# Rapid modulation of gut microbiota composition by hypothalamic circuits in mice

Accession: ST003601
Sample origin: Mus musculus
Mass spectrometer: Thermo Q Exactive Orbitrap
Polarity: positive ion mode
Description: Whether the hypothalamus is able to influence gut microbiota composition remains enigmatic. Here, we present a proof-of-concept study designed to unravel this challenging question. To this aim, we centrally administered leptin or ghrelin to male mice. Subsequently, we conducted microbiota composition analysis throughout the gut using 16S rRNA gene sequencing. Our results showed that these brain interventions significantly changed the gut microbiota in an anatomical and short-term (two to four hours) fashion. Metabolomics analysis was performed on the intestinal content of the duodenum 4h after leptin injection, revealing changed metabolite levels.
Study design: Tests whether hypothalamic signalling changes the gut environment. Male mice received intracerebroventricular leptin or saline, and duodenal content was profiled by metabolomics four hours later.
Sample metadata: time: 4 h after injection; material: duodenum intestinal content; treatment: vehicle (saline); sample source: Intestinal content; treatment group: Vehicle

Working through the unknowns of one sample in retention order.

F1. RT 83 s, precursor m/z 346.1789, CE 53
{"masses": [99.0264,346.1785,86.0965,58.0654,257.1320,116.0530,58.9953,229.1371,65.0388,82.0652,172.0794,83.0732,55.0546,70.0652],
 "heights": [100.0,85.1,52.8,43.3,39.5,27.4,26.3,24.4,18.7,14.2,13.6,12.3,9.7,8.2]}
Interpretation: By mass alone: 86.0965 C5H12N+, 82.0652 C5H8N+, 70.0652 C4H8N+, 65.0388 C5H5+, 58.0654 C3H8N+, 55.0546 C4H7+. Possible markers: 86.0965 (leucine or isoleucine immonium). No confident formula. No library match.

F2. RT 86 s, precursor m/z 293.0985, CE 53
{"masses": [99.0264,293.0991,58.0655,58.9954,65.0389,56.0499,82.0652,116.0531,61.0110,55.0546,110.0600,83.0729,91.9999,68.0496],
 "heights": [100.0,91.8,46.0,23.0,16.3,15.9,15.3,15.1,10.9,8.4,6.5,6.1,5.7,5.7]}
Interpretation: Tentative composition C11H21N2O3S2+.
Ranked candidates for C11H20N2O3S2 [M+H]+: CSCCC(NC(=O)C1CSC(C)(C)N1)C(=O)O (in silico) (16%); none of these (84%)
Assigned peaks: 55.0546 C4H7+; 56.0499 C3H6N+; 58.0655 C3H8N+; 58.9954 C2H3S+; 61.0110 C2H5S+; 65.0389 C5H5+; 68.0496 C4H6N+; 82.0652 C5H8N+; 99.0264 C5H7S+ (C6H14N2O3S lost); 110.0600 C6H8NO+ (C5H13NO2S2 lost); 116.0531 C5H10NS+ (C6H11NO3S lost); 293.0991 C11H21N2O3S2+ (precursor)

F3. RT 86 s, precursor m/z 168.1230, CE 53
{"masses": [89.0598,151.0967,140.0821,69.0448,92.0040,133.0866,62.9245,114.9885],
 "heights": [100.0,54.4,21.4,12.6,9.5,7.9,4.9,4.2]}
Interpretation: [M+NH4]+ of C6H14O4, probably Triethylene glycol, OCCOCCOCCO. Likely class: Organooxygen compounds.
Ranked candidates for C6H14O4 [M+NH4]+: Triethylene glycol, OCCOCCOCCO (80%); none of these (20%)
Assigned peaks: 89.0598 C4H9O2+ (C2H9NO2 lost); 133.0866 C6H13O3+ (H2O + NH3 lost); 151.0967 C6H15O4+ (NH3 lost)

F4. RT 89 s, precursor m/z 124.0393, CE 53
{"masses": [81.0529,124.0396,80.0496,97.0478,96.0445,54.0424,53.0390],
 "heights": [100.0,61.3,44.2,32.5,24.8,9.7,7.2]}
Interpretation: Composition C6H6NO2+; not identified further. May be an in-source fragment.

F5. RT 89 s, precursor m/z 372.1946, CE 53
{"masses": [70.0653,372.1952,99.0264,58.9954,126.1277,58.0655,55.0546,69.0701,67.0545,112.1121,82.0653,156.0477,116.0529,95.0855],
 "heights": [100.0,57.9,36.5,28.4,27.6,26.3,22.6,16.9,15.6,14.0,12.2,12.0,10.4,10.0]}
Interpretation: Ranked ion formulas (unconfirmed): C17H30N3O4S+ (score 0.52, explains 100%). If right, neutral C17H29N3O4S, [M+H]+. Assuming C17H30N3O4S+: main product ions: 156.0477 C7H10NOS+, 126.1277 C8H16N+, 116.0529 C5H10NS+, 112.1121 C7H14N+, 99.0264 C5H7S+, 95.0855 C7H11+, 82.0653 C5H8N+, 70.0653 C4H8N+, 69.0701 C5H9+, 67.0545 C5H7+, 58.9954 C2H3S+, 58.0655 C3H8N+, 55.0546 C4H7+. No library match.

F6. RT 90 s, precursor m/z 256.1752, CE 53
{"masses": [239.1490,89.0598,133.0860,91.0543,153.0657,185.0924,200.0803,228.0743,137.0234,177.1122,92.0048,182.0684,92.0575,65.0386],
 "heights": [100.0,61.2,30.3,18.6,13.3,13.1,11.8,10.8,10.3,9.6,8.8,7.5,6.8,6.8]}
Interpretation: Tentative composition C10H26NO6+. Another ion of the same compound would help confirm this.
Assigned peaks: 65.0386 C5H5+ (C5H21NO6 lost); 89.0598 C4H9O2+ (C6H17NO4 lost); 91.0543 C7H7+ (C3H19NO6 lost); 133.0860 C6H13O3+ (C4H13NO3 lost); 177.1122 C8H17O4+ (C2H9NO2 lost); 239.1490 C10H23O6+ (NH3 lost)

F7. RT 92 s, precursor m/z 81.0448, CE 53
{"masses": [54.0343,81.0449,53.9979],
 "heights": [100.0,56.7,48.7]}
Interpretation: Likely formula C4H4N2 ([M+H]+, ion C4H5N2+).
Ranked candidates for C4H4N2 [M+H]+: Pyrimidine, c1cncnc1 (37%); Pyrazine, c1cnccn1 (17%); Pyridazine, c1ccnnc1 (8%); none of these (38%)
Assigned peaks: 54.0343 C3H4N+ (HCN lost); 81.0449 C4H5N2+ (precursor)

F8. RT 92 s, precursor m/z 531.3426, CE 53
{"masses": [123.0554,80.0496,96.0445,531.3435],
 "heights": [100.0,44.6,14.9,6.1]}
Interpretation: Ranked ion formulas (unconfirmed): C30H47N2O6+ (score 0.88, explains 100%). Assuming C30H47N2O6+: fragment formulas: 123.0554 C6H7N2O+, 96.0445 C5H6NO+, 80.0496 C5H6N+. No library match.
